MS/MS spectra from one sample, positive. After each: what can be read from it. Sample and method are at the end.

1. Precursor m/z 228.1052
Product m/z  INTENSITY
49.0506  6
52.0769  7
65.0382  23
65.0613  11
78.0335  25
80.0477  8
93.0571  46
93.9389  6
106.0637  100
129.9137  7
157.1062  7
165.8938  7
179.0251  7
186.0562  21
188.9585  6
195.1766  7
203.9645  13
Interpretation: C11H18NO2S+; most likely C11H17NO2S as [M+H]+. No structure assigned. It comes off at 11.5 min.
Assigned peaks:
- m/z 65.0382 C5H5+
- m/z 78.0335 C5H4N+
- m/z 93.0571 C6H7N+•
- m/z 106.0637 C7H8N+

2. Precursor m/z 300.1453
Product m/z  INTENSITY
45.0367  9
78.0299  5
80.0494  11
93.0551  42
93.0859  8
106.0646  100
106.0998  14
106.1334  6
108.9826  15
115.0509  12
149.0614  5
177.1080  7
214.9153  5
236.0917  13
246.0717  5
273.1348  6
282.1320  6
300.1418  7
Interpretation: No formula scored well. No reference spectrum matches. It comes off at 11.6 min.

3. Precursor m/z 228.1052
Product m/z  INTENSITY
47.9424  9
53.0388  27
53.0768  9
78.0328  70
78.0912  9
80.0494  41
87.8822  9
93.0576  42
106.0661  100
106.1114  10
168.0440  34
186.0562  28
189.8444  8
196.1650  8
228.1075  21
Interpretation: C11H18NO2S+; most likely C11H17NO2S as [M+H]+. No structure assigned. A better scan would help confirm this. It comes off at 11.6 min.
Assigned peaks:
- m/z 53.0388 C4H5+
- m/z 78.0328 C5H4N+
- m/z 80.0494 C5H6N+
- m/z 93.0576 C6H7N+•

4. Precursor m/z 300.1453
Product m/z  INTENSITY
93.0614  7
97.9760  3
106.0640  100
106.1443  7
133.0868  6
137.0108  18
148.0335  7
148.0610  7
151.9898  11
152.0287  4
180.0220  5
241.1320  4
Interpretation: No formula scored well. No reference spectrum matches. It comes off at 11.8 min.

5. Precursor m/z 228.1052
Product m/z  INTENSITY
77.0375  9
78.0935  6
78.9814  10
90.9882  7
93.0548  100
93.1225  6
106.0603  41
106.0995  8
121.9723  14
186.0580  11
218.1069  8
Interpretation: Ion formula probably C11H18NO2S+. The call may need more than this one scan. Some main peaks are unassigned, so the spectrum may be mixed. It comes off at 11.8 min.

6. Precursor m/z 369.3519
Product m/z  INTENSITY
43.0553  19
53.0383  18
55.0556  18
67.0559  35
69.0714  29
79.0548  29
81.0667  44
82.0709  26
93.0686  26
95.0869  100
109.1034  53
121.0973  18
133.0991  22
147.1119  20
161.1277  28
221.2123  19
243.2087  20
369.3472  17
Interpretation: The ion is C27H45+. Some main peaks are unassigned, so the spectrum may be mixed. It comes off at 11.9 min.

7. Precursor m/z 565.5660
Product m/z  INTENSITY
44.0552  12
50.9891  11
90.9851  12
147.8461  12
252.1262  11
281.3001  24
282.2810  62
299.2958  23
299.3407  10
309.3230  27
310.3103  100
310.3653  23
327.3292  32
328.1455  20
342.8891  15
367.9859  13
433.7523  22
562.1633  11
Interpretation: Ion formula probably C36H73N2O2+. Some main peaks are unassigned, so the spectrum may be mixed. It comes off at 11.9 min.

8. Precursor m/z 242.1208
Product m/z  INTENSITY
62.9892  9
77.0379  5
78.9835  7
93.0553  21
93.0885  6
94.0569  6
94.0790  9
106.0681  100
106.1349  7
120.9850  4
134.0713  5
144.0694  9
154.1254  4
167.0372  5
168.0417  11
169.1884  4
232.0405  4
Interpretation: Ion formula probably C12H20NO2S+. A better scan would help confirm this. It comes off at 12.0 min.
Assigned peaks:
- m/z 62.9892 CH3OS+
- m/z 77.0379 C6H5+
- m/z 78.9835 CH3O2S+
- m/z 106.0681 C4H12NS+

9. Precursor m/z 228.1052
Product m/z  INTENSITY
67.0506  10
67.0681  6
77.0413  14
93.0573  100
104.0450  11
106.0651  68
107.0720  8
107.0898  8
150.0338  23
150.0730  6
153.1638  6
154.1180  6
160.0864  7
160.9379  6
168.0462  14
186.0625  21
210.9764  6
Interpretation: Ion formula probably C11H18NO2S+. The call may need more than this one scan. It comes off at 12.1 min.
Assigned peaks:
- m/z 77.0413 C3H9S+
- m/z 93.0573 C6H7N+•
- m/z 106.0651 C7H8N+
- m/z 168.0462 C8H10NOS+ (loss of C3H8O)

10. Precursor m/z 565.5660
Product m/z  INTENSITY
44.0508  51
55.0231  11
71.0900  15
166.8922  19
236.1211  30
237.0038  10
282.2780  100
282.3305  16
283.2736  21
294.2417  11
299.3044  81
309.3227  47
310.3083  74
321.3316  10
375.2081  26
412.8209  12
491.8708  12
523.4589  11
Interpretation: Ion formula probably C36H73N2O2+. It comes off at 12.2 min.

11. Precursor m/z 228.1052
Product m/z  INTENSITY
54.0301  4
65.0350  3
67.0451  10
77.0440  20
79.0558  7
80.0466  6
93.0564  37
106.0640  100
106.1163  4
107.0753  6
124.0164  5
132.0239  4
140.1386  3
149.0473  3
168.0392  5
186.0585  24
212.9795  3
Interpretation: Ion formula probably C11H18NO2S+. The call may need more than this one scan. It comes off at 12.2 min.
Assigned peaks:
- m/z 93.0564 C6H7N+•
- m/z 106.0640 C7H8N+

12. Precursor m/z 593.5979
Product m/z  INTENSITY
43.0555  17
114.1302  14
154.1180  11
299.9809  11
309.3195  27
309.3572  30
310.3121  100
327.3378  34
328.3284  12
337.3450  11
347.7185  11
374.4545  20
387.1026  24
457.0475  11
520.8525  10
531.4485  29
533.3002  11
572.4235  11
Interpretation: C38H77N2O2+; most likely C38H76N2O2 as [M+H]+. No structure assigned. Some main peaks are unassigned, so the spectrum may be mixed. It comes off at 12.2 min.

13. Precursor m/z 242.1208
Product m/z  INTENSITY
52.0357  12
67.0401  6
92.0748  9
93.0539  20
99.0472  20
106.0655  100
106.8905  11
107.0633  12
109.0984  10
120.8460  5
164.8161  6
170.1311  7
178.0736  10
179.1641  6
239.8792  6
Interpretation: Ion formula probably C12H20NO2S+. A better scan would help confirm this. It comes off at 12.2 min.
Assigned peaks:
- m/z 106.0655 C7H8N+

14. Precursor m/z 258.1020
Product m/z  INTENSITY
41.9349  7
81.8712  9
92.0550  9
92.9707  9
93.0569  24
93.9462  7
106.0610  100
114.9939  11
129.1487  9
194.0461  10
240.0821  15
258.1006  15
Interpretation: No formula scored well. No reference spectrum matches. It comes off at 12.3 min.

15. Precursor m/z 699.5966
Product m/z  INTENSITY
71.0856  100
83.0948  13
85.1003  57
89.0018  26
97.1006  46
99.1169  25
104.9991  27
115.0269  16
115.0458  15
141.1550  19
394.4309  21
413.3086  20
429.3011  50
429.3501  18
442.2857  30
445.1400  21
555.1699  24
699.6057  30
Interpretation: No formula scored well. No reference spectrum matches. It comes off at 12.3 min.

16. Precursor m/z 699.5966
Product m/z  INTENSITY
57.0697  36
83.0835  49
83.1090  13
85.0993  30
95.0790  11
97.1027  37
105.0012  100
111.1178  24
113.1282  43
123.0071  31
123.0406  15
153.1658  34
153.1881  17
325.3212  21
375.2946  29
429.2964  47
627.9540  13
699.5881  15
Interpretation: No formula scored well. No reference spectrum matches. It comes off at 12.4 min.

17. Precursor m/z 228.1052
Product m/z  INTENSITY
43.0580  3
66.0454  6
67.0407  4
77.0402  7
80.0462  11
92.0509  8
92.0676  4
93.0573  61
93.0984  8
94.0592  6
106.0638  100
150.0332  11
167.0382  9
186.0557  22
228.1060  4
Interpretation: Ion formula probably C11H18NO2S+. The call may need more than this one scan. It comes off at 12.5 min.
Assigned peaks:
- m/z 93.0573 C6H7N+•
- m/z 106.0638 C7H8N+
- m/z 228.1060 precursor

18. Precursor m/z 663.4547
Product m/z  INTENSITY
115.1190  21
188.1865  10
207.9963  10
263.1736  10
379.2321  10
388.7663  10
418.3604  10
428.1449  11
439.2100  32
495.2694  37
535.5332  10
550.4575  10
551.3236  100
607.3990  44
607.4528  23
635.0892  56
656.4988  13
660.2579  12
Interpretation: Tentatively Tris(2,4-di-tert-butylphenyl)phosphate, CC(C)(C)c1ccc(OP(=O)(Oc2ccc(C(C)(C)C)cc2C(C)(C)C)Oc2ccc(C(C)(C)C)cc2C(C)(C)C)c(C(C)(C)C)c1 (C42H63O4P, [M+H]+). Some main peaks are unassigned, so the spectrum may be mixed. It comes off at 12.5 min.

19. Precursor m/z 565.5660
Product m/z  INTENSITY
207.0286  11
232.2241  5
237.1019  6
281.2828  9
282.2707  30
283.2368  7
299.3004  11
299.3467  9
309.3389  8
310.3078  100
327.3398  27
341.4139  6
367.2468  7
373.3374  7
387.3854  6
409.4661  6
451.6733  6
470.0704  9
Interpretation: Ion formula probably C36H73N2O2+. It comes off at 12.5 min.
Structure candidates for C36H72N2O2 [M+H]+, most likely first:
- 34% N-[2-(hexadecanoylamino)ethyl]octadecanamide, CCCCCCCCCCCCCCCCCC(=O)NCCNC(=O)CCCCCCCCCCCCCCC
- 11% N-[4-(hexadecanoylamino)butyl]hexadecanamide, CCCCCCCCCCCCCCCC(=O)NCCCCNC(=O)CCCCCCCCCCCCCCC
- 55% something else
Assigned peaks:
- m/z 281.2828 C19H37O+
- m/z 283.2368 C16H31N2O2+
- m/z 310.3078 C20H40NO+

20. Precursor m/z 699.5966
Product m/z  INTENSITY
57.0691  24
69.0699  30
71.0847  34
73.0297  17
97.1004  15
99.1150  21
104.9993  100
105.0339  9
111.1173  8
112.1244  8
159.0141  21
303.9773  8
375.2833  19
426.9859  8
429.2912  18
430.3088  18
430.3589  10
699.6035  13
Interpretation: No formula scored well. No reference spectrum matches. It comes off at 12.6 min.

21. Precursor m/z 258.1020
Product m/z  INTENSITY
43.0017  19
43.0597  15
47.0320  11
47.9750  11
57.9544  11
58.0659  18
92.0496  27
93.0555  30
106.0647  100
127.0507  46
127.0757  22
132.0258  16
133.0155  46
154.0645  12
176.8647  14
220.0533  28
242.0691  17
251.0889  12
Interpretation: No formula scored well. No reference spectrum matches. It comes off at 12.6 min.

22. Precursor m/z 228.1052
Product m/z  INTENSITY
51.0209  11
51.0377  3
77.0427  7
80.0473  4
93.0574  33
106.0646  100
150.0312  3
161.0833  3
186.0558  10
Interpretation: Ion formula probably C11H18NO2S+. The call may need more than this one scan. It comes off at 12.6 min.
Assigned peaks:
- m/z 93.0574 C6H7N+•
- m/z 106.0646 C7H8N+

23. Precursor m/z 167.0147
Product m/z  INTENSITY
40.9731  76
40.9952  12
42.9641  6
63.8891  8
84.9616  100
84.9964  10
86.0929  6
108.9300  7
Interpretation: Reads as inorganic or metal-containing ion. It comes off at 12.7 min.

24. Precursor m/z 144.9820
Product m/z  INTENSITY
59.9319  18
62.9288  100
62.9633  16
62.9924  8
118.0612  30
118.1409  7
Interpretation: Reads as inorganic or metal-containing ion. It comes off at 12.8 min.

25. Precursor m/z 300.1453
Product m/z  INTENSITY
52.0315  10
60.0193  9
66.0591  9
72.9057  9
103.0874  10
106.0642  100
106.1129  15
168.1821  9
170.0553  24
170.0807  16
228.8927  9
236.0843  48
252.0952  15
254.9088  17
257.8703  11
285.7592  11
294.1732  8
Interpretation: No formula scored well. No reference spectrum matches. It comes off at 13.0 min.

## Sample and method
Sample metadata: method: Q-TOF LC-MS/MS positive mode; run type: pooled QC
Title: Metabolomics Workbench ST000330 - GNPS - Effects of Zinc on GI tract metabolites (Part 1: Esophagus)
